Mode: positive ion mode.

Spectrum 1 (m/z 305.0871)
high [> 50 %]: 173.0452. mid [10–50 %]: 110.0721 [C5H8N3+] 107.0485 151.0766 [C9H11O2+] 156.0775 [C6H10N3O2+] 174.0456 165.0573. low [≤ 10 %]: 198.0903 114.0662 [C4H8N3O+] 152.0806 [C5H11N3NaO+] 176.0437 [C6H7N3NaO2+] 91.0540 [C7H7+] 121.0297 [C7H5O2+] 159.0305 181.0614 [C8H9N2O3+] 164.0837 [C8H10N3O+] 120.0826 [C8H10N+] 186.0217 165.0944 111.0764 124.0493 84.0855 108.0491 93.0462 159.0770.
ID: Tentative composition C11H14N4NaO5+. Another ion of the same compound would help confirm this. (p = 0.90). It comes off at 0.5 min.

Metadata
Organism or sample type: Homo sapiens
Instrument: maXis
Treatment: before probiotic supplement
Material: urine
Method: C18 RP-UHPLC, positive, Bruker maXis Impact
Clinical group: pregnant
Data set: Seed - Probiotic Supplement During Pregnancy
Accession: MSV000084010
